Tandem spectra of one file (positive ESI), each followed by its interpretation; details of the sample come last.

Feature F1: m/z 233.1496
<peak mz="233.1494" i="130"/> <precursor>
<peak mz="215.1389" i="53"/> <C10H19N2O3+ loss of H2O>
<peak mz="188.1476" i="35"/>
<peak mz="187.1442" i="253"/> <C9H19N2O2+ loss of CH2O2>
<peak mz="169.1334" i="29"/>
<peak mz="143.1175" i="16"/>
<peak mz="142.1227" i="25"/>
<peak mz="133.1055" i="27"/>
<peak mz="132.1021" i="314"/> <C6H14NO2+ loss of C4H7NO2>
<peak mz="129.1023" i="11"/>
<peak mz="120.0807" i="11"/>
<peak mz="101.0710" i="56"/> <C4H9N2O+ loss of C6H12O3>
<peak mz="87.0996" i="17"/>
<peak mz="86.0965" i="284"/> <C5H12N+ loss of C5H9NO4>
<peak mz="84.0808" i="18"/>
<peak mz="84.0444" i="35"/>
<peak mz="75.0635" i="41"/>
<peak mz="74.0602" i="1000"/> <C3H8NO+ loss of C7H13NO3>
<peak mz="72.0810" i="22"/>
<peak mz="70.0653" i="13"/>
<peak mz="58.0655" i="37"/>
<peak mz="57.0339" i="11"/>
<peak mz="56.0499" i="90"/> <C3H6N+ loss of C7H15NO4>
-> C10H21N2O4+; most likely C10H20N2O4 as [M+H]+. No structure assigned. (p = 0.99). tR 37 s.
Structure candidates for C10H20N2O4 [M+H]+, most likely first: Threonylleucine, CC(C)CC(NC(=O)C(N)C(C)O)C(=O)O: 30%; Thr-Ile, CCC(C)C(NC(=O)C(N)C(C)O)C(=O)O: 10%; none of these: 60%

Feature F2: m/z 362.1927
<peak mz="344.1793" i="31"/>
<peak mz="343.1969" i="26"/>
<peak mz="326.1708" i="39"/>
<peak mz="249.1071" i="27"/>
<peak mz="243.1335" i="149"/> <C11H19N2O4+ loss of C4H9NO3>
<peak mz="231.0970" i="102"/> <C9H15N2O5+ loss of C6H13NO2>
<peak mz="225.1236" i="29"/>
<peak mz="216.1424" i="53"/>
<peak mz="215.1390" i="449"/> <C10H19N2O3+ loss of C5H9NO4>
<peak mz="213.0870" i="62"/> <C9H13N2O4+ loss of C6H15NO3>
<peak mz="201.1238" i="29"/>
<peak mz="197.1289" i="95"/> <C10H17N2O2+ loss of C5H11NO5>
<peak mz="196.1448" i="36"/>
<peak mz="188.1478" i="78"/>
<peak mz="187.1443" i="630"/> <C9H19N2O2+ loss of C6H9NO5>
<peak mz="148.0606" i="85"/> <C5H10NO4+>
<peak mz="147.1127" i="32"/>
<peak mz="143.1178" i="47"/> <C7H15N2O+>
<peak mz="142.1229" i="35"/>
<peak mz="136.0759" i="29"/>
<peak mz="130.0865" i="28"/>
<peak mz="130.0500" i="47"/> <C5H8NO3+>
<peak mz="129.1022" i="42"/> <C6H13N2O+>
<peak mz="120.0796" i="27"/>
<peak mz="120.0657" i="182"/> <C4H10NO3+>
<peak mz="104.1070" i="46"/> <C5H14NO+>
<peak mz="102.0550" i="128"/> <C4H8NO2+>
<peak mz="101.0710" i="115"/> <C4H9N2O+>
<peak mz="87.0997" i="92"/>
<peak mz="86.0965" i="1000"/> <C5H12N+>
<peak mz="84.0808" i="47"/> <C5H10N+>
<peak mz="84.0444" i="88"/> <C4H6NO+>
<peak mz="74.0602" i="109"/> <C3H8NO+>
<peak mz="72.0810" i="88"/> <C4H10N+>
<peak mz="70.0654" i="73"/> <C4H8N+>
<peak mz="56.0499" i="35"/>
-> Tentatively Leu-Thr-Glu, CC(C)CC(N)C(=O)NC(C(=O)NC(CCC(=O)O)C(=O)O)C(C)O or a related isomer (C15H27N3O7, [M+H]+). Class: Polypeptides. (p = 0.51). tR 38 s.
Structure candidates for C15H27N3O7 [M+H]+, most likely first: Leu-Glu-Thr, CC(C)CC(N)C(=O)NC(CCC(=O)O)C(=O)NC(C(=O)O)C(C)O: 9%; Ile-Glu-Thr, CCC(C)C(N)C(=O)NC(CCC(=O)O)C(=O)NC(C(=O)O)C(C)O: 5%; Leu-Thr-Glu, CC(C)CC(N)C(=O)NC(C(=O)NC(CCC(=O)O)C(=O)O)C(C)O: 4%; none of these: 82%

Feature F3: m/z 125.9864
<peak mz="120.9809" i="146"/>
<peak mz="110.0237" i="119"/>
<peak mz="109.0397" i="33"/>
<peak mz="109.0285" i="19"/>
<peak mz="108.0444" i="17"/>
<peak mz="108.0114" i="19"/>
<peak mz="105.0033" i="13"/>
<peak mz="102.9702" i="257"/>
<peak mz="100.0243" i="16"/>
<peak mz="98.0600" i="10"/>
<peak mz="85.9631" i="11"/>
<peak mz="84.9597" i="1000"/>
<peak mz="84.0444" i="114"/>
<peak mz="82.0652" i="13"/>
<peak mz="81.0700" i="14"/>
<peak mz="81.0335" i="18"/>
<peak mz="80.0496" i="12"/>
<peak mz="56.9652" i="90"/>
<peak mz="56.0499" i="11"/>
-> Reads as calcium adduct ion (CaC3H4NO2+). (p = 0.65). tR 38 s.

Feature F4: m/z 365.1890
<peak mz="365.1870" i="180"/>
<peak mz="329.1703" i="273"/> <C15H25N2O6+ loss of 2 H2O>
<peak mz="312.1633" i="207"/>
<peak mz="311.1591" i="1000"/> <C15H23N2O5+ loss of 3 H2O>
<peak mz="282.1518" i="131"/>
<peak mz="281.1489" i="675"/> <C14H21N2O4+ loss of CH8O4>
<peak mz="235.1475" i="125"/>
<peak mz="215.1426" i="158"/>
<peak mz="207.1129" i="175"/>
<peak mz="203.1033" i="134"/> <C8H15N2O4+ loss of C7H14O4>
<peak mz="201.1233" i="184"/> <C9H17N2O3+ loss of C6H12O5>
<peak mz="191.1178" i="150"/> <C11H15N2O+ loss of C4H14O7>
<peak mz="170.0811" i="134"/> <C8H12NO3+ loss of C7H17NO5>
<peak mz="154.0863" i="149"/> <C8H12NO2+>
<peak mz="147.1129" i="185"/> <C6H15N2O2+>
<peak mz="147.0765" i="454"/> <C5H11N2O3+>
<peak mz="140.0723" i="136"/>
<peak mz="136.0759" i="264"/> <C8H10NO+>
<peak mz="132.1020" i="277"/> <C6H14NO2+>
<peak mz="130.0867" i="169"/> <C6H12NO2+>
<peak mz="130.0499" i="291"/> <C5H8NO3+>
<peak mz="129.1023" i="481"/> <C6H13N2O+>
<peak mz="122.0712" i="130"/>
<peak mz="122.0615" i="158"/>
<peak mz="120.0808" i="402"/> <C8H10N+>
<peak mz="110.0714" i="321"/>
<peak mz="102.0549" i="135"/> <C4H8NO2+>
<peak mz="101.0720" i="123"/> <C4H9N2O+>
<peak mz="86.0965" i="758"/> <C5H12N+>
<peak mz="84.0808" i="344"/> <C5H10N+>
<peak mz="84.0445" i="232"/> <C4H6NO+>
<peak mz="74.0604" i="128"/> <C3H8NO+>
<peak mz="72.0810" i="364"/> <C4H10N+>
<peak mz="70.0654" i="579"/> <C4H8N+>
<peak mz="58.0656" i="133"/> <C3H8N+>
<peak mz="56.0499" i="119"/> <C3H6N+>
-> C15H29N2O8+; most likely C15H28N2O8 as [M+H]+. No structure assigned. A better scan would help confirm this. (p = 0.84). tR 39 s.

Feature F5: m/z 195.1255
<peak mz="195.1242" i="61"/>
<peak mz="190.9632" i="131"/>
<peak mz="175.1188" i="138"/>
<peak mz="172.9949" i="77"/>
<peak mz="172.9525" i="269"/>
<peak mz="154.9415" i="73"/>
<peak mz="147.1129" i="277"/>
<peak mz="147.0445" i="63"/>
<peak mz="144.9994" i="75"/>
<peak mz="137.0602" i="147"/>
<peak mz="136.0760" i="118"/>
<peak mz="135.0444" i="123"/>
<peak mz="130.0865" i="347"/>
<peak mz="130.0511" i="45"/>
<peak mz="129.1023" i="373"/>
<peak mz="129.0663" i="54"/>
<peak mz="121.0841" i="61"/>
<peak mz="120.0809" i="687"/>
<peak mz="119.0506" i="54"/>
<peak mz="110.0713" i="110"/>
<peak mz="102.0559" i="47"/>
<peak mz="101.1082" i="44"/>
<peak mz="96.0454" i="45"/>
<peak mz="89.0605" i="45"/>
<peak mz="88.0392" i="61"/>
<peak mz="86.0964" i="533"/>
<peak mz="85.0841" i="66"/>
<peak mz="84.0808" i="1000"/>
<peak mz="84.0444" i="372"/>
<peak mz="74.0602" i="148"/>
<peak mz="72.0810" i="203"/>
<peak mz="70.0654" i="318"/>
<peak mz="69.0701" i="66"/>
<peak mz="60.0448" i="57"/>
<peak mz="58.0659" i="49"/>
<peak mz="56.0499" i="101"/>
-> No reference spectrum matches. No confident formula. Precursor loses HF to 175.1188. Low-mass fragments fit 120.0809 C8H10N+, 86.0964 C5H12N+, 84.0808 C5H10N+, 84.0444 C4H6NO+, 74.0602 C3H8NO+, 72.0810 C4H10N+, 70.0654 C4H8N+, 60.0448 C2H6NO+, 56.0499 C3H6N+. Often a marker: 120.0809 (phenylalanine immonium), 86.0964 (leucine or isoleucine immonium), 84.0808 (lysine or pipecolate immonium); isomers are possible. tR 40 s.

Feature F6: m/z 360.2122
<peak mz="261.1433" i="25"/>
<peak mz="247.1284" i="56"/> <C10H19N2O5+ loss of C6H11NO>
<peak mz="243.1335" i="32"/>
<peak mz="231.0976" i="14"/>
<peak mz="227.1753" i="28"/>
<peak mz="215.1389" i="71"/> <C10H19N2O3+ loss of C6H11NO3>
<peak mz="214.1637" i="27"/>
<peak mz="213.1597" i="184"/> <C11H21N2O2+ loss of C5H9NO4>
<peak mz="213.0872" i="11"/>
<peak mz="200.1839" i="18"/>
<peak mz="199.1806" i="75"/> <C11H23N2O+ loss of C5H7NO5>
<peak mz="187.1442" i="52"/> <C9H19N2O2+ loss of C7H11NO4>
<peak mz="186.1685" i="66"/>
<peak mz="185.1649" i="450"/> <C10H21N2O+ loss of C6H9NO5>
<peak mz="157.1335" i="19"/>
<peak mz="148.0605" i="104"/> <C5H10NO4+>
<peak mz="147.1127" i="22"/>
<peak mz="147.0764" i="24"/>
<peak mz="133.0608" i="30"/>
<peak mz="130.0863" i="16"/>
<peak mz="130.0500" i="36"/>
<peak mz="129.1022" i="26"/>
<peak mz="120.0656" i="24"/>
<peak mz="110.0713" i="23"/>
<peak mz="102.0549" i="29"/>
<peak mz="101.0708" i="12"/>
<peak mz="87.0996" i="62"/>
<peak mz="87.0553" i="18"/>
<peak mz="86.0964" i="1000"/> <C5H12N+>
<peak mz="84.0808" i="26"/>
<peak mz="84.0444" i="24"/>
<peak mz="74.0602" i="18"/>
<peak mz="73.0843" i="13"/>
<peak mz="72.0810" i="288"/> <C4H10N+>
<peak mz="70.0654" i="38"/>
<peak mz="69.0702" i="16"/>
-> C16H30N3O6+; most likely C16H29N3O6 as [M+H]+. No structure assigned. A better scan would help confirm this. (p = 0.82). tR 41 s.
Structure candidates for C16H29N3O6 [M+H]+, most likely first: Val-Ile-Glu, CCC(C)C(NC(=O)C(N)C(C)C)C(=O)NC(CCC(=O)O)C(=O)O: 5%; Leu-Val-Glu, CC(C)CC(N)C(=O)NC(C(=O)NC(CCC(=O)O)C(=O)O)C(C)C: 4%; Ile-Val-Glu, CCC(C)C(N)C(=O)NC(C(=O)NC(CCC(=O)O)C(=O)O)C(C)C: 3%; none of these: 88%

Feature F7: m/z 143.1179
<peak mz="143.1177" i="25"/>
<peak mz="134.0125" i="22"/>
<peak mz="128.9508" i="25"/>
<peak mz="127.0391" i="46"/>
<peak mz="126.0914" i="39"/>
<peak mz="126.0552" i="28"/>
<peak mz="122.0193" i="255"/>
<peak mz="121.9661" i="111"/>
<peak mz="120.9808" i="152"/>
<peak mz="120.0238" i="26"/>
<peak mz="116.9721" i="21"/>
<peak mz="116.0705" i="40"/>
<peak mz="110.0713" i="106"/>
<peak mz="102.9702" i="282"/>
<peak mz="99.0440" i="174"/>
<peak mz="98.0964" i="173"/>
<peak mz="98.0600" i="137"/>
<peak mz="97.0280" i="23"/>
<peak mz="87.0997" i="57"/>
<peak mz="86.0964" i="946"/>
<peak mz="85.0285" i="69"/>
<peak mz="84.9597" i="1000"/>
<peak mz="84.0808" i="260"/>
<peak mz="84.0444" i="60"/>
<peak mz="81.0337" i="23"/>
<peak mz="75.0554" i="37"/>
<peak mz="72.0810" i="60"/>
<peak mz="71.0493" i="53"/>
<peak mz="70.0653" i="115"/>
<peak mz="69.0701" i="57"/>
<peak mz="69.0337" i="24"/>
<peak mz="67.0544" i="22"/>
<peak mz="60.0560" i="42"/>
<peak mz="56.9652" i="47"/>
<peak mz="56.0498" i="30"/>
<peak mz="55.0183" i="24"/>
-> Best ion formula, uncertain: C7H15N2O+. Much of the strong signal is not assigned to this ion. tR 42 s.

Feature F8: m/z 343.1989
<peak mz="231.0974" i="273"/> <C9H15N2O5+ loss of C6H12N2>
<peak mz="228.1376" i="154"/> <C13H16N4+•>
<peak mz="227.1023" i="70"/> <C10H15N2O4+ loss of C5H12N2O>
<peak mz="215.1391" i="265"/> <C10H19N2O3+ loss of C5H8N2O2>
<peak mz="211.1081" i="50"/> <C10H15N2O3+ loss of C5H12N2O2>
<peak mz="201.1264" i="53"/>
<peak mz="200.1403" i="64"/> <C9H18N3O2+ loss of C6H9NO3>
<peak mz="199.1078" i="88"/> <C9H15N2O3+ loss of C6H12N2O2>
<peak mz="196.0613" i="62"/> <C9H10NO4+ loss of C6H17N3O>
<peak mz="190.0613" i="110"/>
<peak mz="187.1108" i="52"/> <C13H15O+ loss of C2H12N4O4>
<peak mz="185.1654" i="56"/> <C10H21N2O+ loss of C5H6N2O4>
<peak mz="183.1518" i="42"/>
<peak mz="183.1130" i="152"/> <C9H15N2O2+ loss of C6H12N2O3>
<peak mz="182.1291" i="53"/> <C9H16N3O+ loss of C6H11NO4>
<peak mz="175.1211" i="57"/>
<peak mz="171.1151" i="45"/>
<peak mz="157.1337" i="72"/> <C8H17N2O+ loss of C7H10N2O4>
<peak mz="156.0788" i="44"/>
<peak mz="143.1181" i="114"/> <C7H15N2O+>
<peak mz="141.1023" i="50"/> <C7H13N2O+>
<peak mz="129.1023" i="96"/> <C6H13N2O+>
<peak mz="129.0661" i="51"/> <C5H9N2O2+>
<peak mz="118.0864" i="95"/> <C5H12NO2+>
<peak mz="116.0706" i="355"/> <C5H10NO2+>
<peak mz="112.0506" i="261"/> <C4H6N3O+>
<peak mz="110.0714" i="104"/> <C5H8N3+>
<peak mz="102.0559" i="41"/> <C4H8NO2+>
<peak mz="101.0719" i="46"/> <C4H9N2O+>
<peak mz="86.0964" i="768"/> <C5H12N+>
<peak mz="84.0808" i="108"/> <C5H10N+>
<peak mz="84.0444" i="90"/> <C4H6NO+>
<peak mz="74.0608" i="40"/> <C3H8NO+>
<peak mz="72.0810" i="380"/> <C4H10N+>
<peak mz="71.0693" i="41"/>
<peak mz="70.0654" i="1000"/> <C4H8N+>
-> Tentatively Leu-Asn-Pro, CC(C)CC(N)C(=O)NC(CC(N)=O)C(=O)N1CCCC1C(=O)O or a related isomer (C15H26N4O5, [M+H]+). (p = 0.51). tR 43 s.
Structure candidates for C15H26N4O5 [M+H]+, most likely first: Leu-Asn-Pro, CC(C)CC(N)C(=O)NC(CC(N)=O)C(=O)N1CCCC1C(=O)O: 38%; Ile-Asn-Pro, CCC(C)C(N)C(=O)NC(CC(N)=O)C(=O)N1CCCC1C(=O)O: 7%; none of these: 55%

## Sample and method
Organism: Mus musculus
Instrument: Q-Exactive
Preparation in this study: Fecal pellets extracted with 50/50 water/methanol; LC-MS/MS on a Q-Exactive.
Medium: high-fat diet
Time: collection 14
Dose: 8 weeks
Latitude and longitude as deposited: 32.84 N, 117.26 W
Extract: 50/50 water/methanol
Genotype: LDLR knockout
Cage: 1
Setting: In chamber
Treatment: intermittent hypoxia (IHH)
Material: feces
Project: Mouse Fecal Metabolites
